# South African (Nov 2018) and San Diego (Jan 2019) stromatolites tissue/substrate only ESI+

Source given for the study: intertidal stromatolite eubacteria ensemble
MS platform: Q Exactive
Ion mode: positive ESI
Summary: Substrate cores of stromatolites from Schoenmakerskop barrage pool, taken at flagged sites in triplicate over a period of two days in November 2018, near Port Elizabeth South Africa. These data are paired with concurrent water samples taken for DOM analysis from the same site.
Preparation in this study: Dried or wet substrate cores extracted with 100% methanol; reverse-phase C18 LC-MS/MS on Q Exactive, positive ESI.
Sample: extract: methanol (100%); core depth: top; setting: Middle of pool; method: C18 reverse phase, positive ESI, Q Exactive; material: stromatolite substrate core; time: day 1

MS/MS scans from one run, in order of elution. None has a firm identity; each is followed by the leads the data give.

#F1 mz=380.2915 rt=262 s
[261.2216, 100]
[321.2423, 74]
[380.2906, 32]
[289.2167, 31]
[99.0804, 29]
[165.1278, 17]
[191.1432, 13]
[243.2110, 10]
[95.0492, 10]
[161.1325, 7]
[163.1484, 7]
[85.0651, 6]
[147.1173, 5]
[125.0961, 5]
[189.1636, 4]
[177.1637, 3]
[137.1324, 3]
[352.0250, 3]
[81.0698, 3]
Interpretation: Small ions: 165.1278 C11H17O+, 163.1484 C12H19+, 161.1325 C12H17+, 147.1173 C11H15+, 99.0804 C6H11O+, 95.0492 C6H7O+, 85.0651 C5H9O+.

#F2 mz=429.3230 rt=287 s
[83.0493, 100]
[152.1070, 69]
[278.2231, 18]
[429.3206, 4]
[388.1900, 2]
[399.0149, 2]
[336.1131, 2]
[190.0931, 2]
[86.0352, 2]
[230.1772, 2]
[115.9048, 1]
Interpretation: Tentative formulas, best first: C25H41N4O2+ 0.63. Top candidate: [M+H]+ of C25H40N4O2. Assuming C25H41N4O2+: fragment formulas: 278.2231 C16H28N3O+, 152.1070 C9H14NO+, 83.0493 C5H7O+.

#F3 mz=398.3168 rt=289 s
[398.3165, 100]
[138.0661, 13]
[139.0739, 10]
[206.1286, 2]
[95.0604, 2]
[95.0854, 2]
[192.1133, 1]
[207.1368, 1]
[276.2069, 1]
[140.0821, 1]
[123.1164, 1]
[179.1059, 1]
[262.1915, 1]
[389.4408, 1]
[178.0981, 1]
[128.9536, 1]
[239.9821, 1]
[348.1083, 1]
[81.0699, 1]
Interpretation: Tentative formulas, best first: C25H40N3O+ 0.87. Top candidate: [M+H]+ of C25H39N3O. Assuming C25H40N3O+: main product ions: 276.2069 C16H26N3O+, 262.1915 C15H24N3O+, 206.1286 C11H16N3O+, 192.1133 C10H14N3O+, 178.0981 C9H12N3O+, 140.0821 C6H10N3O+, 138.0661 C6H8N3O+, 123.1164 C9H15+, 95.0854 C7H11+, 95.0604 C5H7N2+, 81.0699 C6H9+.

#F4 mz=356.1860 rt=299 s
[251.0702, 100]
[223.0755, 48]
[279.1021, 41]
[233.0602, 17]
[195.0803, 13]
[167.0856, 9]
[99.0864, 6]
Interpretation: C21H26NO4+; most likely C21H22O4 as [M+NH4]+. No structure assigned. Some main peaks are unassigned, so the spectrum may be mixed.

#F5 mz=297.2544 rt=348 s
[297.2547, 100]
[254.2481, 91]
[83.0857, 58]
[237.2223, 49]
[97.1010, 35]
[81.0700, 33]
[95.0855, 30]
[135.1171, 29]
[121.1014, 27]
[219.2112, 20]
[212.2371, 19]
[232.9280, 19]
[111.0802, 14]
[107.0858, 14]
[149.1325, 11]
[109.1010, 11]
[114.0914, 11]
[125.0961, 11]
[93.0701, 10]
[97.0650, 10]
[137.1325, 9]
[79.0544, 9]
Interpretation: Precursor loses HNCO to 254.2481. Small ions: 149.1325 C11H17+, 137.1325 C10H17+, 135.1171 C10H15+, 125.0961 C8H13O+, 121.1014 C9H13+, 114.0914 C6H12NO+, 111.0802 C7H11O+, 109.1010 C8H13+, 107.0858 C8H11+, 97.1010 C7H13+, 97.0650 C6H9O+, 95.0855 C7H11+, 93.0701 C7H9+, 83.0857 C6H11+, 81.0700 C6H9+, 79.0544 C6H7+. Tentative formulas, best first: C17H33N2O2+ 0.49.

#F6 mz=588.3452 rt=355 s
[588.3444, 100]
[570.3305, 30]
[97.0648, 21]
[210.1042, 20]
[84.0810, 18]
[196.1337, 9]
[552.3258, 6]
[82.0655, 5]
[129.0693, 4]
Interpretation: Small ions: 97.0648 C6H9O+, 84.0810 C5H10N+, 82.0655 C5H8N+. Often a marker: 84.0810 (lysine or pipecolate immonium); isomers are possible.

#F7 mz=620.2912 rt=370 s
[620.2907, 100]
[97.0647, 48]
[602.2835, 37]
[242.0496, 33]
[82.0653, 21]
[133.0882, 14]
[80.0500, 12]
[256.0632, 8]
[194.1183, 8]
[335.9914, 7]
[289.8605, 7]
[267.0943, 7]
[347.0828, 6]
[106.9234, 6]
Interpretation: Small ions: 97.0647 C6H9O+, 82.0653 C5H8N+, 80.0500 C5H6N+.

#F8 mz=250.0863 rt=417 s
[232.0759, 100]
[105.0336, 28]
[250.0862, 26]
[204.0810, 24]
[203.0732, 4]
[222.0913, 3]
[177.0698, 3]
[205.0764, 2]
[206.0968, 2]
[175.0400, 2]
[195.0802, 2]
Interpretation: Tentatively 2-Cyano-3,3-diphenylacrylic acid, N#CC(C(=O)O)=C(c1ccccc1)c1ccccc1 (C16H11NO2, [M+H]+).
Assigned peaks: 105.0336 C7H5O+; 204.0810 C15H10N+ (CH2O2 lost); 232.0759 C16H10NO+ (H2O lost); 250.0862 C16H12NO2+ (precursor)
Structure candidates for C16H11NO2 [M+H]+, most likely first: 2-Cyano-3,3-diphenylacrylic acid, N#CC(C(=O)O)=C(c1ccccc1)c1ccccc1 (0.68); none of these (0.32)

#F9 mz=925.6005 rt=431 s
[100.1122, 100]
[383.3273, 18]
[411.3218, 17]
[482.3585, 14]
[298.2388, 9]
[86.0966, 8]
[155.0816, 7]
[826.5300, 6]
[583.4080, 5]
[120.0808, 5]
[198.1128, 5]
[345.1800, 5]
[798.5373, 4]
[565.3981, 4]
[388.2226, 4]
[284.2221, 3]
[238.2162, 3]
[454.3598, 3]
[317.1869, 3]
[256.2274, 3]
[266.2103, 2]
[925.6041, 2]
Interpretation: Small ions: 155.0816 C7H11N2O2+, 120.0808 C8H10N+, 100.1122 C6H14N+, 86.0966 C5H12N+.

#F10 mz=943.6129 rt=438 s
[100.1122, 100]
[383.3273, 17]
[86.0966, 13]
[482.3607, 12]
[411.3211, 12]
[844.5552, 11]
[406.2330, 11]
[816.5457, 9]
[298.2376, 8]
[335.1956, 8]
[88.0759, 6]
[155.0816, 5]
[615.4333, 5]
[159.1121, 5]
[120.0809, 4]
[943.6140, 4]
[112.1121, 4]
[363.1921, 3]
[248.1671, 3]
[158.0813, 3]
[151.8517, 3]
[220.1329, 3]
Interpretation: Small ions: 155.0816 C7H11N2O2+, 100.1122 C6H14N+, 88.0759 C4H10NO+, 86.0966 C5H12N+.

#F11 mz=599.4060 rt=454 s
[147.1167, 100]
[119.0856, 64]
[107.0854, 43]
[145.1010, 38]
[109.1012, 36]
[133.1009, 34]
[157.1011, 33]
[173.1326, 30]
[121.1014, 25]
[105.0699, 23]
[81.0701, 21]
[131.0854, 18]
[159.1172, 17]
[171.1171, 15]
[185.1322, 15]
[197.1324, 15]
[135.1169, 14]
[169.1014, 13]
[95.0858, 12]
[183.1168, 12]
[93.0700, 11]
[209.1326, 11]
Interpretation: Small ions: 173.1326 C13H17+, 171.1171 C13H15+, 169.1014 C13H13+, 159.1172 C12H15+, 157.1011 C12H13+, 147.1167 C11H15+, 145.1010 C11H13+, 135.1169 C10H15+, 133.1009 C10H13+, 131.0854 C10H11+, 121.1014 C9H13+, 119.0856 C9H11+, 109.1012 C8H13+, 107.0854 C8H11+, 105.0699 C8H9+, 95.0858 C7H11+, 93.0700 C7H9+, 81.0701 C6H9+.

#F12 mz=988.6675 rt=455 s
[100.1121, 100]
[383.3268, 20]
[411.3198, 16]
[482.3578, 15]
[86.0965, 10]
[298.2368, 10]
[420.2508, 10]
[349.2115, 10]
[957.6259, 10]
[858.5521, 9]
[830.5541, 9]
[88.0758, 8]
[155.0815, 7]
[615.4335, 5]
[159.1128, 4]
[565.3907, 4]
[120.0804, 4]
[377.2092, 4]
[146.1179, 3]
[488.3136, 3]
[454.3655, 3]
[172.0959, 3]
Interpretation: Small ions: 155.0815 C7H11N2O2+, 100.1121 C6H14N+, 88.0758 C4H10NO+, 86.0965 C5H12N+.

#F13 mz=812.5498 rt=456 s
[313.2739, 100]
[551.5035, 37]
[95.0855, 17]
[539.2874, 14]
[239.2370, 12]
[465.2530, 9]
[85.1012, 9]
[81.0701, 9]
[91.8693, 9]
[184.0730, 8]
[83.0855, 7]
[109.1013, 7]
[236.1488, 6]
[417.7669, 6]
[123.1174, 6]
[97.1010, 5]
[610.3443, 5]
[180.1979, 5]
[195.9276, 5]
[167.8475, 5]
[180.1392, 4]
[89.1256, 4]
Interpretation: Small ions: 123.1174 C9H15+, 109.1013 C8H13+, 97.1010 C7H13+, 95.0855 C7H11+, 85.1012 C6H13+, 83.0855 C6H11+, 81.0701 C6H9+.

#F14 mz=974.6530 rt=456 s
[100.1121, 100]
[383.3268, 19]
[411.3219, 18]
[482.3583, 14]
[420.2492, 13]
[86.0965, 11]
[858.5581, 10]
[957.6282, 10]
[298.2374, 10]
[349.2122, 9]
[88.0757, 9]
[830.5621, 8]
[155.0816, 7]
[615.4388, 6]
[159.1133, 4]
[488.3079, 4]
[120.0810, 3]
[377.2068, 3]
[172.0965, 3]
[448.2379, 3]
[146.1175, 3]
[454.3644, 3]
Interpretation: Tentative composition C51H88N7O11+. This ion alone may not settle the call.
Assigned peaks: 86.0965 C5H12N+; 88.0757 C4H10NO+; 100.1121 C6H14N+; 155.0816 C7H11N2O2+; 298.2374 C17H32NO3+; 349.2122 C19H29N2O4+; 383.3268 C22H43N2O3+; 420.2492 C22H34N3O5+; 482.3583 C26H48N3O5+; 615.4388 C36H59N2O6+; 858.5581 C46H76N5O10+; 957.6282 C51H85N6O11+ (NH3 lost)

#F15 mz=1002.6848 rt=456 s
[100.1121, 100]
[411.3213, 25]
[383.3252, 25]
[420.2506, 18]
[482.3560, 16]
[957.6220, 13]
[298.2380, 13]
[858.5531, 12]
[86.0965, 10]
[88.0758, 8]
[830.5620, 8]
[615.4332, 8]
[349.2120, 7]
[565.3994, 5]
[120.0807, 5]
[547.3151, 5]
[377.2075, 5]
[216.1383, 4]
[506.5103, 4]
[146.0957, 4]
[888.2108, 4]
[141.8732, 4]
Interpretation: Small ions: 120.0807 C8H10N+, 100.1121 C6H14N+, 88.0758 C4H10NO+, 86.0965 C5H12N+.
